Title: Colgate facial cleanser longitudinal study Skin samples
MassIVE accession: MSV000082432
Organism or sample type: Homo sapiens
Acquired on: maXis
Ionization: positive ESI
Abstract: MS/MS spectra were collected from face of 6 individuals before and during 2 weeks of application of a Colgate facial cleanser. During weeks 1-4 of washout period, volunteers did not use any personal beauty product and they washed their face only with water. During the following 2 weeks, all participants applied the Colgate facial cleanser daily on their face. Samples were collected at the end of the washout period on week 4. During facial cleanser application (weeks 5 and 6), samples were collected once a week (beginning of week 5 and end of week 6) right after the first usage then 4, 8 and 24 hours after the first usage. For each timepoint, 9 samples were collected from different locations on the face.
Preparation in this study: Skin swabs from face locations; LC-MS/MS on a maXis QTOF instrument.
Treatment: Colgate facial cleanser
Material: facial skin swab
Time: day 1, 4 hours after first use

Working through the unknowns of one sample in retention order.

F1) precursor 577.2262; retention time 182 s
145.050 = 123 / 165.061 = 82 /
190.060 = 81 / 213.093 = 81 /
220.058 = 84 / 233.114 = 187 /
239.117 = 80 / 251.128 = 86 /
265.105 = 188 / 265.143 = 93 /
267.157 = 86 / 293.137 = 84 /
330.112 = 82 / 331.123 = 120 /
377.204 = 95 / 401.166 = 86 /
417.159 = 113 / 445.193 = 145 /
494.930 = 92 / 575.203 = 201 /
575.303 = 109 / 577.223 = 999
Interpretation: Best ion formula, uncertain: C27H38NaO12+. This scan alone may not settle the call.

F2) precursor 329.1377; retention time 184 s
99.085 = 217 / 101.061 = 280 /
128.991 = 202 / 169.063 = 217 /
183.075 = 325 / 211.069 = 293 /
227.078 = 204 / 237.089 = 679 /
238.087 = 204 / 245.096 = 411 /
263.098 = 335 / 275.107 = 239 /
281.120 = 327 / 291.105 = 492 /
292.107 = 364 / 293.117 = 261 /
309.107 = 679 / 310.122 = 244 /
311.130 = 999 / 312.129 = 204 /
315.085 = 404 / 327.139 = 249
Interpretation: C19H21O5+; most likely C19H20O5 as [M+H]+. No structure assigned. Much of the strong signal is not assigned to this ion.

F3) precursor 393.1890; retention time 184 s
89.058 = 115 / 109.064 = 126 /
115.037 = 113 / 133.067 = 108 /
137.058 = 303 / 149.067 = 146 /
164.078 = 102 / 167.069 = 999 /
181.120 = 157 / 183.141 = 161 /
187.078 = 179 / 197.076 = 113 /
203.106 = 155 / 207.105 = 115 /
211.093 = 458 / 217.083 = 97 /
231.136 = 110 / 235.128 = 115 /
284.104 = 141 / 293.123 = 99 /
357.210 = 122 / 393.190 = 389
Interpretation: Best ion formula, uncertain: C21H29O7+. Another ion of the same compound would help confirm this.

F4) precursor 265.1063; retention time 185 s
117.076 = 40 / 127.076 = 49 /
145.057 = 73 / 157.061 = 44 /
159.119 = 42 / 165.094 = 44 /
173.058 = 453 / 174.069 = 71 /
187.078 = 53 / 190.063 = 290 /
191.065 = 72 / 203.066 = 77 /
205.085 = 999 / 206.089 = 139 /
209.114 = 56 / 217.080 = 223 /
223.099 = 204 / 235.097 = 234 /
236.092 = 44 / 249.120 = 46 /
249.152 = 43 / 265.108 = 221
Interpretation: Best ion formula, uncertain: C14H17O5+. This scan alone may not settle the call.
Peaks:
  127.076 C7H11O2+
  205.085 C12H13O3+
  235.097 C13H15O4+
  265.108 C14H17O5+ precursor

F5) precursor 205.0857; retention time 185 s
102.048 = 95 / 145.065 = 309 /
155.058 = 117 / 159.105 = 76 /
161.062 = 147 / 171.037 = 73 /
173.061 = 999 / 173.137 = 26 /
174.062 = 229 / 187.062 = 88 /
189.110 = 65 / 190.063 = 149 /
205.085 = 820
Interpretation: Composition C12H13O3+; not identified further. This scan alone may not settle the call.

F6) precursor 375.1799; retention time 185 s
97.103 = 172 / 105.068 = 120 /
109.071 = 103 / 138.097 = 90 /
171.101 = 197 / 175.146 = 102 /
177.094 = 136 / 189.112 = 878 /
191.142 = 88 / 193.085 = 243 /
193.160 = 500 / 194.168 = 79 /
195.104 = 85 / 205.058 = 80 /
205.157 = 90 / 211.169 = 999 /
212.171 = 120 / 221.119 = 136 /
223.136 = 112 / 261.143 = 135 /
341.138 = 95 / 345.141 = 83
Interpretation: Best ion formula, uncertain: C21H27O6+.
Peaks:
  171.101 C9H15O3+
  189.112 C9H17O4+
  191.142 C13H19O+
  193.085 C11H13O3+
  193.160 C13H21O+
  205.157 C14H21O+
  211.169 C13H23O2+
  341.138 C20H21O5+
Chance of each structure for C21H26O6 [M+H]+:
  C=CCc1cc(OC)c(OC(C)C(O)c2ccc(O)c(OC)c2)c(OC)c1: 0.25
  none of these: 0.75

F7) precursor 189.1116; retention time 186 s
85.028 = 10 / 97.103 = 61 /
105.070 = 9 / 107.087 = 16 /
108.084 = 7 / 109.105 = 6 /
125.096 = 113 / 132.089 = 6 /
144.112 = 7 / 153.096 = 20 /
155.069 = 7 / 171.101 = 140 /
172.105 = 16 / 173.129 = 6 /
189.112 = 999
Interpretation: Composition C9H17O4+; not identified further. This scan alone may not settle the call.
Peaks:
  85.028 C4H5O2+
  105.070 C8H9+
  125.096 C8H13O+
  155.069 C8H11O3+
  171.101 C9H15O3+
  189.112 C9H17O4+ precursor

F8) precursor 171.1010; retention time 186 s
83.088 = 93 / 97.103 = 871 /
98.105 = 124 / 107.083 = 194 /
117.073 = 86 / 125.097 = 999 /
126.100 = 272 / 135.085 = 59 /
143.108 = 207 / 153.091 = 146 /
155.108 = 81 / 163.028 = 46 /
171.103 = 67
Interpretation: Composition C9H15O3+; not identified further. This scan alone may not settle the call.
